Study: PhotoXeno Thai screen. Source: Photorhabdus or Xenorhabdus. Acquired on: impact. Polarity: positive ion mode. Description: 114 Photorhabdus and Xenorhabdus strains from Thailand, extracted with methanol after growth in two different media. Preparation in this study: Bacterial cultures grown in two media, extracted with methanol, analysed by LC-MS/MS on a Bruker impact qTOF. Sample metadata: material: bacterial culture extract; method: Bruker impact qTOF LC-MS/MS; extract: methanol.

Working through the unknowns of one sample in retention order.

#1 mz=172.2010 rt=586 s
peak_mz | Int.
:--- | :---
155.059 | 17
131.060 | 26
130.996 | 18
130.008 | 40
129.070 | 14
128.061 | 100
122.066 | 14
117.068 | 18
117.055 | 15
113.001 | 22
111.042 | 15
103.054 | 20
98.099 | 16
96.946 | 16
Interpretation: Not annotated.

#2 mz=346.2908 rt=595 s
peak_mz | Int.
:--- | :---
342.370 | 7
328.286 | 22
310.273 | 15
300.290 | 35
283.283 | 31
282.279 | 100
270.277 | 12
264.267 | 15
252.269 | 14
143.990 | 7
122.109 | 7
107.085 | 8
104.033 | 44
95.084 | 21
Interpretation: Ranked ion formulas (unconfirmed): C19H40NO4+ 0.57. The first would be C19H36O4 as [M+NH4]+. Assuming C19H40NO4+: fragments: 328.286 C19H38NO3+, 310.273 C19H36NO2+, 300.290 C18H38NO2+, 282.279 C18H36NO+, 270.277 C17H36NO+, 264.267 C18H34N+, 252.269 C17H34N+, 107.085 C8H11+, 95.084 C7H11+.

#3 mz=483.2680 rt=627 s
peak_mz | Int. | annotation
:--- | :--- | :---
312.261 | 18 | 
311.258 | 100 | C19H35O3+
237.221 | 3 | 
173.021 | 5 | 
155.010 | 12 | 
135.116 | 3 | 
121.101 | 4 | 
98.983 | 10 | H4O4P+
97.100 | 4 | 
95.084 | 5 | C7H11+
Interpretation: Tentatively the lipid LPG 16:1 (C22H43O9P, [M+H]+).

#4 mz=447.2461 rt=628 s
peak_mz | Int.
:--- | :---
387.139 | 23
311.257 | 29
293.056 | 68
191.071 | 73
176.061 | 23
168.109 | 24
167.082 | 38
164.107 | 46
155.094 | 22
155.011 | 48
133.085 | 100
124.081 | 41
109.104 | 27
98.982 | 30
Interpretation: Tentative composition C22H40O7P+. Another ion of the same compound would help confirm this. Some main peaks are unassigned, so the spectrum may be mixed.

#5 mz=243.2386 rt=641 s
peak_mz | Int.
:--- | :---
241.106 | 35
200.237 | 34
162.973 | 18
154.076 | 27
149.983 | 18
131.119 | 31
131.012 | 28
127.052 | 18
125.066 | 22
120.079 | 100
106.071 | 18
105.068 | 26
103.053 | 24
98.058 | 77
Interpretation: Unknown.

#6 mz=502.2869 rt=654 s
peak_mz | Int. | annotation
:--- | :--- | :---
502.289 | 40 | C23H46NNaO7P+ (precursor)
460.251 | 22 | 
459.247 | 100 | C21H41NaO7P+ (loss of C2H5N)
441.239 | 14 | C21H39NaO6P+ (loss of C2H7NO)
379.283 | 6 | 
340.292 | 7 | 
339.288 | 15 | 
195.002 | 16 | 
177.111 | 7 | C8H17O4+
145.997 | 8 | C2H6NNaO3P+
133.086 | 27 | C6H13O3+
124.080 | 22 | 
120.965 | 13 | 
102.066 | 28 | 
Interpretation: Probably LPE 18:1, C23H46NO7P, as [M+Na]+.
